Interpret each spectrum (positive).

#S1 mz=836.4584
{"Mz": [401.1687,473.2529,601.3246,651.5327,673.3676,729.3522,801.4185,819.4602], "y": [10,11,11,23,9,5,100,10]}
Tentative composition C40H70NO17+. A better scan would help confirm this. Elutes at 17.9 min.

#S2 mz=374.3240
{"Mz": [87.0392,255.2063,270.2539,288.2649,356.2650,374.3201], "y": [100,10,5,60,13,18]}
Tentative composition C21H44NO4+. A better scan would help confirm this. Much of the strong signal is not assigned to this ion. Elutes at 17.9 min.

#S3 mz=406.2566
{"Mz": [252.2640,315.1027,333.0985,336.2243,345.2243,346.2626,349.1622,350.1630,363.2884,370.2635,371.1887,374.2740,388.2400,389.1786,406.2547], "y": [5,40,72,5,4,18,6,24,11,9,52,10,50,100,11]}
Tentative composition C23H36NO5+. A better scan would help confirm this. Much of the strong signal is not assigned to this ion. Elutes at 17.8 min.

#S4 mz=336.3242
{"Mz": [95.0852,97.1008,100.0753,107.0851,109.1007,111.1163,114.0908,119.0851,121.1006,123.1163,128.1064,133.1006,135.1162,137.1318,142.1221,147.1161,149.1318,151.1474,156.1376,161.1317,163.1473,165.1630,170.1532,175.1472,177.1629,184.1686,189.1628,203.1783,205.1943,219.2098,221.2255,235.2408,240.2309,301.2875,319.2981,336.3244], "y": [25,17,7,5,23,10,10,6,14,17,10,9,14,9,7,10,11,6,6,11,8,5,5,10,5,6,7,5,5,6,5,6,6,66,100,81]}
The ion is C22H42NO+. Confidence 0.99. Elutes at 18.3 min.
Assigned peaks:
- m/z 336.3244 C22H42NO+ precursor
- m/z 319.2981 C22H39O+ loss of NH3
- m/z 301.2875 C22H37+ loss of H2O + NH3
- m/z 240.2309 C15H30NO+ loss of C7H12
- m/z 235.2408 C17H31+
- m/z 221.2255 C16H29+
- m/z 219.2098 C16H27+
- m/z 205.1943 C15H25+
- m/z 184.1686 C11H22NO+
- m/z 177.1629 C13H21+
- m/z 175.1472 C13H19+
- m/z 170.1532 C10H20NO+
- m/z 165.1630 C12H21+
- m/z 163.1473 C12H19+
- m/z 161.1317 C12H17+
- m/z 156.1376 C9H18NO+
- m/z 151.1474 C11H19+
- m/z 149.1318 C11H17+
- m/z 147.1161 C11H15+
- m/z 142.1221 C8H16NO+
- m/z 137.1318 C10H17+
- m/z 135.1162 C10H15+
- m/z 133.1006 C10H13+
- m/z 128.1064 C7H14NO+
- m/z 123.1163 C9H15+
- m/z 121.1006 C9H13+
- m/z 119.0851 C9H11+
- m/z 114.0908 C6H12NO+
- m/z 111.1163 C8H15+
- m/z 109.1007 C8H13+
- m/z 107.0851 C8H11+
- m/z 100.0753 C5H10NO+
- m/z 97.1008 C7H13+
- m/z 95.0852 C7H11+

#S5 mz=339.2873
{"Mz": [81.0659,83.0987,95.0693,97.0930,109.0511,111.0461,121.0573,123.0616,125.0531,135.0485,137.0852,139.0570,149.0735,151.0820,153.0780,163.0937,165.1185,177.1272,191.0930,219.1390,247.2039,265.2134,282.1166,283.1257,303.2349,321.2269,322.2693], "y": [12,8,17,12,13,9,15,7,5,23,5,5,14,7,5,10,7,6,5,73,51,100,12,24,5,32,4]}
Tentative composition C21H39O3+. Much of the strong signal is not assigned to this ion. Elutes at 18.2 min.

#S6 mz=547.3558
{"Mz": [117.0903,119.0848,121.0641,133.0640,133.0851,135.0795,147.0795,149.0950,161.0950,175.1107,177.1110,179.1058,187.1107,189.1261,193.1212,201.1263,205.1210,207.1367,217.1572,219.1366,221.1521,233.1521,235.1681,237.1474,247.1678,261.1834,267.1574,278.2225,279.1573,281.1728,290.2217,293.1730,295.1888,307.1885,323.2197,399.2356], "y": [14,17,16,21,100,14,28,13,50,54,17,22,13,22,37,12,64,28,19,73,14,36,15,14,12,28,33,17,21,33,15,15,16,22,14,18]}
Low-mass fragments fit 133.0851 C6H13O3+, 121.0641 C8H9O+, 119.0848 C9H11+, 117.0903 C6H13O2+. Ranked ion formulas (unconfirmed): C27H51N2O9+, score 0.41. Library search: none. Elutes at 18.0 min.

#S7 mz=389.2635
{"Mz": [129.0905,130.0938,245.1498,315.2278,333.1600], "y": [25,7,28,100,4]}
Low-mass fragments fit 129.0905 C7H13O2+. Ranked ion formulas (unconfirmed): C22H38NaO4+, score 0.15. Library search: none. Elutes at 18.1 min.

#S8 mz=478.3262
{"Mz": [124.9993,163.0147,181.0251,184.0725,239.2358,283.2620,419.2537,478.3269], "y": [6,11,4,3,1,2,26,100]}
Likely the lipid LPC O-16:2 (C24H48NO6P, [M+H]+). Confidence 0.73. Elutes at 17.9 min.
Assigned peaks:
- m/z 478.3269 C24H49NO6P+ precursor
- m/z 419.2537 C21H40O6P+ loss of C3H9N
- m/z 283.2620 C18H35O2+
- m/z 239.2358 C16H31O+
- m/z 184.0725 C5H15NO4P+
- m/z 181.0251 C5H10O5P+
- m/z 163.0147 C5H8O4P+
- m/z 124.9993 C2H6O4P+

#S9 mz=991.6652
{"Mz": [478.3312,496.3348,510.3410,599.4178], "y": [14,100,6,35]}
Tentative composition C48H101N2O14P2+. Confidence 0.82. Elutes at 17.8 min.
Assigned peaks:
- m/z 599.4178 C30H65O7P2+

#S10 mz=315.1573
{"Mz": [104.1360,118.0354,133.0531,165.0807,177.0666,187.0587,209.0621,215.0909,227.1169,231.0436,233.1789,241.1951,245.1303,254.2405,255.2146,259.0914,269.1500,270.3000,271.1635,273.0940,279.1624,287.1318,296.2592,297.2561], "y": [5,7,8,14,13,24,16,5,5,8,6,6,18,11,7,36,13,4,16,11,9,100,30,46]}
Tentative composition C19H23O4+. A better scan would help confirm this. Elutes at 17.6 min.

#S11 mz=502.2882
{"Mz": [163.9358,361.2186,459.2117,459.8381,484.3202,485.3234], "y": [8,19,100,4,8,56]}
The ion is C23H46NNaO7P+. A better scan would help confirm this. Much of the strong signal is not assigned to this ion. Elutes at 18.3 min.

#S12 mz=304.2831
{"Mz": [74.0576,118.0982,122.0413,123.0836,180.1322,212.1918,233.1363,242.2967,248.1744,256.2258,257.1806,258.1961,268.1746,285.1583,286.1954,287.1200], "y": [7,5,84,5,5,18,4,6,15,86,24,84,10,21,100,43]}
Tentative composition C17H38NO3+. A better scan would help confirm this. Much of the strong signal is not assigned to this ion. Elutes at 18.1 min.

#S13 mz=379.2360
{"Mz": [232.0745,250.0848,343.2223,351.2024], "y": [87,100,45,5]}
[M+NH4]+ of C24H27NO2, probably Octocrylene, CCCCC(CC)COC(=O)C(C#N)=C(c1ccccc1)c1ccccc1. Elutes at 18.3 min.

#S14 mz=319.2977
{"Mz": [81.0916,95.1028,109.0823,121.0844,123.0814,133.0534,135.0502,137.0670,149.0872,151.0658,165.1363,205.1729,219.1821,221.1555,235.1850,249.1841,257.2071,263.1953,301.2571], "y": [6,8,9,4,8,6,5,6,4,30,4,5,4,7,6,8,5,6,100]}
The ion is C22H39O+. A better scan would help confirm this. Much of the strong signal is not assigned to this ion. Elutes at 18.4 min.

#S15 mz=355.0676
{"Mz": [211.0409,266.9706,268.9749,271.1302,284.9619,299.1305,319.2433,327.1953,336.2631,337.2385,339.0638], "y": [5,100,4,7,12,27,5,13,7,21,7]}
Likely siloxane background ion. A better scan would help confirm this. Confidence 0.93. Elutes at 18.2 min.

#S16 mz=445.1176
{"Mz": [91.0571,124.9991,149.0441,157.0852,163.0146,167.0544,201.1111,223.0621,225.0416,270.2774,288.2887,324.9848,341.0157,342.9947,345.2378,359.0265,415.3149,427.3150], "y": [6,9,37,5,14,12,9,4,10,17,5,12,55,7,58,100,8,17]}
Likely siloxane background ion. Confidence 0.95. Elutes at 18.3 min.

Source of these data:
Organism or sample type: Homo sapiens
Instrument: LTQ Orbitrap Velos
Study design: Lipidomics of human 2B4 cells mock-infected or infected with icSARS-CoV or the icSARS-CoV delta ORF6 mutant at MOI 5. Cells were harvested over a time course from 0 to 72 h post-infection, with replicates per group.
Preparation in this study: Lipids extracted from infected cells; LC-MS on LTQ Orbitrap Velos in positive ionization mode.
This injection: method: lipidomics, positive ionization, LTQ Orbitrap Velos; strain: 2B4; time: 48 h post-infection; treatment: mock infection; material: cells; dose: MOI 5
Study: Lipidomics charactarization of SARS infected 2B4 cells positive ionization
Keywords: proteomics
